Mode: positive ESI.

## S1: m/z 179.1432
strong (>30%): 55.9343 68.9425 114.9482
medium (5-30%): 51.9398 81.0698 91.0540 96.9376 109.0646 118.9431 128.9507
Ion C12H19O+, likely [M+H]+ of C12H18O; structure open. Some main peaks are unassigned, so the spectrum may be mixed. Elutes at 737 s.

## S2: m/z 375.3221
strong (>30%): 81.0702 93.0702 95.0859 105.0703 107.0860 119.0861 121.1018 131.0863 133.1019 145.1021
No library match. Formula: undetermined. Low-mass fragments fit 105.0703 C8H9+, 95.0859 C7H11+, 93.0702 C7H9+, 81.0702 C6H9+. Elutes at 834 s.

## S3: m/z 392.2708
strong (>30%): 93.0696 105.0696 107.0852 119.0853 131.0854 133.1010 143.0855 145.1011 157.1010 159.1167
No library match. Tentative formulas, best first: C25H34N3O+ (100% of fragment height). Low-mass fragments fit 159.1167 C12H15+, 157.1010 C12H13+, 145.1011 C11H13+, 143.0855 C11H11+, 133.1010 C10H13+, 131.0854 C10H11+, 119.0853 C9H11+, 107.0852 C8H11+, 105.0696 C8H9+, 93.0696 C7H9+. Elutes at 808 s.

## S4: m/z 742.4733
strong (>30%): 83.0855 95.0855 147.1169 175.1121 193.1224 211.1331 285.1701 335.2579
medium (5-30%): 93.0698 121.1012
Tentative composition C39H68NO12+. Elutes at 793 s.
Peak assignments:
83.0855: C6H11+
93.0698: C7H9+
95.0855: C7H11+
121.1012: C9H13+
147.1169: C11H15+
175.1121: C12H15O+
193.1224: C12H17O2+
211.1331: C12H19O3+
285.1701: C15H25O5+
335.2579: C21H35O3+

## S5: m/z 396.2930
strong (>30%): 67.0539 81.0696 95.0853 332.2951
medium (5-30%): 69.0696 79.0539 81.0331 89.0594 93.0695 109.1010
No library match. Tentative formulas, best first: C23H42NO2S+ (97% of fragment height). Low-mass fragments fit 109.1010 C8H13+, 95.0853 C7H11+, 93.0695 C7H9+, 89.0594 C4H9O2+, 81.0696 C6H9+, 81.0331 C5H5O+, 79.0539 C6H7+, 69.0696 C5H9+, 67.0539 C5H7+. Possible markers: 89.0594 (polyethylene glycol unit). Elutes at 888 s.

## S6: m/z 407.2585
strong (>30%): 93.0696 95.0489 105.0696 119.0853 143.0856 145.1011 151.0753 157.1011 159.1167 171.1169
Tentative composition C27H35O3+. Elutes at 769 s.
Peak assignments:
93.0696: C7H9+
95.0489: C6H7O+
105.0696: C8H9+
119.0853: C9H11+
143.0856: C11H11+
145.1011: C11H13+
151.0753: C9H11O2+
157.1011: C12H13+
159.1167: C12H15+
171.1169: C13H15+

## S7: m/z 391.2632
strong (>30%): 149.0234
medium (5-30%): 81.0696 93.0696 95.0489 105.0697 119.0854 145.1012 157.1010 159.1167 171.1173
Tentative composition C27H35O2+. Another ion of the same compound would help confirm this. Elutes at 777 s.
Peak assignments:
81.0696: C6H9+
93.0696: C7H9+
95.0489: C6H7O+
105.0697: C8H9+
119.0854: C9H11+
145.1012: C11H13+
157.1010: C12H13+
159.1167: C12H15+
171.1173: C13H15+

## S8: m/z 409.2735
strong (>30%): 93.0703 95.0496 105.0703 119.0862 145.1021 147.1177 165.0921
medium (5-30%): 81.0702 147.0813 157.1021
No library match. Formula: undetermined. Low-mass fragments fit 95.0496 C6H7O+, 93.0703 C7H9+, 81.0702 C6H9+. Elutes at 777 s.

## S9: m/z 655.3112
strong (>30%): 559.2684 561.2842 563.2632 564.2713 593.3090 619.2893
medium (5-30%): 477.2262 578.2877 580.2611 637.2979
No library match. Formula: undetermined. Precursor loses H2O to 637.2979, 2 H2O to 619.2893. Elutes at 825 s.

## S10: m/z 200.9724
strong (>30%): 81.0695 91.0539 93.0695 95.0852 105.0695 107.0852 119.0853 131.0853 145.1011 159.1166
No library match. Formula: undetermined. Elutes at 761 s.

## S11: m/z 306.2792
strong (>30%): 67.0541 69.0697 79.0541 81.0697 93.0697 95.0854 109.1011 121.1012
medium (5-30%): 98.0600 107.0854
Ion C20H36NO+, likely [M+H]+ of C20H35NO; structure open. Elutes at 877 s.
Peak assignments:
67.0541: C5H7+
69.0697: C5H9+
79.0541: C6H7+
81.0697: C6H9+
93.0697: C7H9+
95.0854: C7H11+
98.0600: C5H8NO+
107.0854: C8H11+ (loss of C12H25NO)
109.1011: C8H13+ (loss of C12H23NO)
121.1012: C9H13+ (loss of C11H23NO)

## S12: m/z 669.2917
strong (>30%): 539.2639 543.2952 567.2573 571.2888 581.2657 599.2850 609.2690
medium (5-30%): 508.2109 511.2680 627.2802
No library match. Tentative formulas, best first: C37H41N4O8+ (98% of fragment height). Precursor loses C2H2O to 627.2802, C2H4O2 to 609.2690. Elutes at 858 s.

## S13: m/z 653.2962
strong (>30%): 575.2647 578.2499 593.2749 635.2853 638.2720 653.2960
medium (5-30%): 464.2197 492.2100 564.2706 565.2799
Tentative composition C37H41N4O7+. Elutes at 785 s.
Peak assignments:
492.2100: C27H30N3O6+ (loss of C10H11NO)
564.2706: C31H38N3O7+ (loss of C6H3N)
565.2799: C34H37N4O4+ (loss of C3H4O3)
575.2647: C35H35N4O4+ (loss of C2H6O3)
578.2499: C34H34N4O5+•
593.2749: C35H37N4O5+ (loss of C2H4O2)
635.2853: C37H39N4O6+ (loss of H2O)
638.2720: C36H38N4O7+•
653.2960: C37H41N4O7+ (precursor)

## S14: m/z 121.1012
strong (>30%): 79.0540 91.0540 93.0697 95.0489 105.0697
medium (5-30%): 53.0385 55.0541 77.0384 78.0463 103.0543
Ion formula C9H13+; adduct and structure open. Elutes at 714 s.
Peak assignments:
53.0385: C4H5+ (loss of C5H8)
55.0541: C4H7+ (loss of C5H6)
77.0384: C6H5+ (loss of C3H8)
78.0463: C6H6+•
79.0540: C6H7+ (loss of C3H6)
91.0540: C7H7+ (loss of C2H6)
93.0697: C7H9+ (loss of C2H4)
105.0697: C8H9+ (loss of CH4)

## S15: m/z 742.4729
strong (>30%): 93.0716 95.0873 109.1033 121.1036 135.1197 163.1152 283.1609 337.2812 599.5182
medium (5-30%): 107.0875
Tentative composition C39H68NO12+. Some main peaks are unassigned, so the spectrum may be mixed. Elutes at 874 s.

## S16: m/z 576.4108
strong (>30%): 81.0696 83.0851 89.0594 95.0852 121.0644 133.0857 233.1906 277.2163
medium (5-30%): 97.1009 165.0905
Tentatively CCCCCCCCc1ccc(OCCOCCOCCOCCOCCOCCOCCOCCO)cc1 or a related isomer (C30H54O9, [M+NH4]+). Class: Benzene and substituted derivatives. Elutes at 742 s.
Structure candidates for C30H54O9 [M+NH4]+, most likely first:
Anapoe-X-114, CC(C)(C)CC(C)(C)c1ccc(OCCOCCOCCOCCOCCOCCOCCOCCO)cc1, p=0.30
CCCCCCCCc1ccc(OCCOCCOCCOCCOCCOCCOCCOCCO)cc1, p=0.11
not listed, p=0.59
Peak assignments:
81.0696: C6H9+
83.0851: C6H11+
89.0594: C4H9O2+
95.0852: C7H11+
97.1009: C7H13+
121.0644: C8H9O+
133.0857: C6H13O3+
165.0905: C10H13O2+
277.2163: C18H29O2+

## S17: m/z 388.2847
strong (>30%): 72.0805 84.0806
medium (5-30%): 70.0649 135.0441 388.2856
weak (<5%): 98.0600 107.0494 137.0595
Tentatively 13-(1,3-benzodioxol-5-yl)-1-pyrrolidin-1-yltridecan-1-one, O=C(CCCCCCCCCCCCc1ccc2c(c1)OCO2)N1CCCC1 or a related isomer (C24H37NO3, [M+H]+). Elutes at 871 s.
Structure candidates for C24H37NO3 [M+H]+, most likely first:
13-(1,3-benzodioxol-5-yl)-1-pyrrolidin-1-yltridecan-1-one, O=C(CCCCCCCCCCCCc1ccc2c(c1)OCO2)N1CCCC1, p=0.57
not listed, p=0.43
Peak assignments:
70.0649: C4H8N+
72.0805: C4H10N+
84.0806: C5H10N+
135.0441: C8H7O2+
388.2856: C24H38NO3+ (precursor)

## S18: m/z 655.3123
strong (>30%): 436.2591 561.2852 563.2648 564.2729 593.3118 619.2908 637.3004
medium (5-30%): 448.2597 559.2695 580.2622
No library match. Tentative formulas, best first: C37H46ClF2N2O4+ (93% of fragment height). Precursor loses H2O to 637.3004, 2 H2O to 619.2908. Elutes at 790 s.

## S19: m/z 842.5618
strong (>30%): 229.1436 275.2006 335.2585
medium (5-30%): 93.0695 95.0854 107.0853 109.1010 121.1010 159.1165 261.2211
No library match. Formula: undetermined. Low-mass fragments fit 159.1165 C12H15+, 121.1010 C9H13+, 109.1010 C8H13+, 107.0853 C8H11+, 95.0854 C7H11+, 93.0695 C7H9+. Elutes at 804 s.

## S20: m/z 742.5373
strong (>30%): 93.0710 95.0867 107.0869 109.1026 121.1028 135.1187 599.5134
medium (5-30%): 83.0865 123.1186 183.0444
Ion formula C41H77NO8P+; adduct and structure open. Elutes at 885 s.

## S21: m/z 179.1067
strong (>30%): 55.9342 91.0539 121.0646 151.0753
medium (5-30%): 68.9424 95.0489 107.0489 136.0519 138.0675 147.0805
Ion C11H15O2+, likely [M+H]+ of C11H14O2; structure open. Elutes at 712 s.
Structure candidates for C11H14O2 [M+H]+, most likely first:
Methyl isoeugenol, CC=Cc1ccc(OC)c(OC)c1, p=0.22
not listed, p=0.78
Peak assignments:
91.0539: C7H7+ (loss of C4H8O2)
95.0489: C6H7O+ (loss of C5H8O)
107.0489: C7H7O+ (loss of C4H8O)
121.0646: C8H9O+ (loss of C3H6O)
136.0519: C8H8O2+•
138.0675: C8H10O2+•
147.0805: C10H11O+ (loss of CH4O)
151.0753: C9H11O2+ (loss of C2H4)

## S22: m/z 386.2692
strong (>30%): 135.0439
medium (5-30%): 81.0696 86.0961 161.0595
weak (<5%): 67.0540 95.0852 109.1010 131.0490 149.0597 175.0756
Tentatively CC(C)CNC(=O)C=CCCCCCCCCC=Cc1ccc2c(c1)OCO2 or a related isomer (C24H35NO3, [M+H]+). Elutes at 820 s.
Structure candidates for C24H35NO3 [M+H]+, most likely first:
CC(C)CNC(=O)C=CCCCCCCCCC=Cc1ccc2c(c1)OCO2, p=0.53
not listed, p=0.47
Peak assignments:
81.0696: C6H9+
86.0961: C5H12N+
95.0852: C7H11+
135.0439: C8H7O2+
161.0595: C10H9O2+
175.0756: C11H11O2+

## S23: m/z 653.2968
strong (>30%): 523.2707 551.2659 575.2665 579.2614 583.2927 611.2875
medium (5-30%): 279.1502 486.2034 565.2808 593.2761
Ion C37H41N4O7+, likely [M+H]+ of C37H40N4O7; structure open. This scan alone may not settle the call. Elutes at 841 s.
Peak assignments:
565.2808: C34H37N4O4+ (loss of C3H4O3)

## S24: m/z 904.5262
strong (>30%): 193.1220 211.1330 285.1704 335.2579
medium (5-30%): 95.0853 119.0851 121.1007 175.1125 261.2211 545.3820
Ion C45H78NO17+, likely [M+NH4]+ of C45H74O17; structure open. Elutes at 723 s.
Peak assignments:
95.0853: C7H11+
119.0851: C9H11+
121.1007: C9H13+
193.1220: C12H17O2+
211.1330: C12H19O3+
261.2211: C18H29O+
335.2579: C21H35O3+
545.3820: C33H53O6+

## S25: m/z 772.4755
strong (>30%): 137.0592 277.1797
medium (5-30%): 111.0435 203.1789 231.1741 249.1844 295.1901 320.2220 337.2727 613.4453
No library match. Formula: undetermined. Low-mass fragments fit 111.0435 C6H7O2+. Elutes at 858 s.

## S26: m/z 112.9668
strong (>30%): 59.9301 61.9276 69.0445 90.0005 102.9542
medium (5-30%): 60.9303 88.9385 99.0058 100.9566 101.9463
Likely inorganic or metal-containing ion. Elutes at 813 s.

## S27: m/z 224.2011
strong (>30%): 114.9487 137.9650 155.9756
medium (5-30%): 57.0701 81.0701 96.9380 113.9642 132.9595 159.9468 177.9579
Ion formula C14H26NO+; adduct and structure open. Some main peaks are unassigned, so the spectrum may be mixed. Elutes at 735 s.

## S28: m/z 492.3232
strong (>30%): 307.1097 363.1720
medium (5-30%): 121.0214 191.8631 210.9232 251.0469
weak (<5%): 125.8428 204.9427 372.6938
Ion C28H47NO4P+, likely [M+NH4]+ of C28H43O4P; structure open. Elutes at 806 s.
Structure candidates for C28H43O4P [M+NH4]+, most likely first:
bis(2,4-ditert-butylphenyl) hydrogen phosphate, CC(C)(C)c1ccc(OP(=O)(O)Oc2ccc(C(C)(C)C)cc2C(C)(C)C)c(C(C)(C)C)c1, p=0.44
not listed, p=0.56
Peak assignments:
251.0469: C12H12O4P+
307.1097: C16H20O4P+ (loss of C12H27N)
363.1720: C20H28O4P+ (loss of C8H19N)

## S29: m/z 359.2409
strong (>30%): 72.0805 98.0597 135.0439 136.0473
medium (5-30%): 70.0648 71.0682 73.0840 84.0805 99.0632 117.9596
Ion C22H32NO3+, likely [M+H]+ of C22H31NO3; structure open. The selected precursor is its M+1 isotope peak. Elutes at 765 s.

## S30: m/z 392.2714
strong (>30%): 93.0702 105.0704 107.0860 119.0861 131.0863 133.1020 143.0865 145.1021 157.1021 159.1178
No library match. Formula: undetermined. Low-mass fragments fit 93.0702 C7H9+. Elutes at 844 s.

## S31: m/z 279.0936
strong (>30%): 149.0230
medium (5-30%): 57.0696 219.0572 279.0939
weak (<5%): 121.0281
Ion formula C18H16OP+; adduct and structure open. Some main peaks are unassigned, so the spectrum may be mixed. Elutes at 754 s.

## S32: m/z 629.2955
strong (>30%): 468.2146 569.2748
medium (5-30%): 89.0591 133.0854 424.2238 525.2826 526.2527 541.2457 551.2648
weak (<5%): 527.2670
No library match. Formula: undetermined. Precursor loses C2H4O2 to 569.2748. Low-mass fragments fit 133.0854 C6H13O3+, 89.0591 C4H9O2+. Elutes at 892 s.

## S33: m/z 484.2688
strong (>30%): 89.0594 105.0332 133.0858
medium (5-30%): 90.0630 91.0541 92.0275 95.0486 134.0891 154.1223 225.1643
Ion C28H38NO6+, likely [M+NH4]+ of C28H34O6; structure open. This scan alone may not settle the call. Elutes at 890 s.
Peak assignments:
91.0541: C7H7+
95.0486: C6H7O+
105.0332: C7H5O+
154.1223: C9H16NO+

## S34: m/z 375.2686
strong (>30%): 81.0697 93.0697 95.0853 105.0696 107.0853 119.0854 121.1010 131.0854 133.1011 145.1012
Tentative composition C27H35O+. Elutes at 834 s.
Structure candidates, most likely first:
3-hydroxy-10'-apo-alpha-carotenal, CC(C=CC=O)=CC=CC=C(C)C=CC=C(C)C=CC1C(C)=CC(O)CC1(C)C as [M+H-H2O]+, p=0.13
CC(C=CC=O)=CC=CC=C(C)C=CC=C(C)C=CC1C(C)=CC=CC1(C)C as [M+H]+ (in silico), p=0.09
not listed, p=0.78
Peak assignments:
81.0697: C6H9+
93.0697: C7H9+
95.0853: C7H11+
105.0696: C8H9+
107.0853: C8H11+
119.0854: C9H11+
121.1010: C9H13+
131.0854: C10H11+
133.1011: C10H13+
145.1012: C11H13+

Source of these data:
Sample origin: Piper
Mass spectrometer: Orbitrap ID-X
Preparation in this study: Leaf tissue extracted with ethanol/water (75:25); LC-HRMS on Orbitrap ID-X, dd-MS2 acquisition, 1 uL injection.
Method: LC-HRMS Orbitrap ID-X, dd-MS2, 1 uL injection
Material: leaf
Extract: ethanol/water 75:25
Title: Piper Plants LC-HRMS Screening
Keywords: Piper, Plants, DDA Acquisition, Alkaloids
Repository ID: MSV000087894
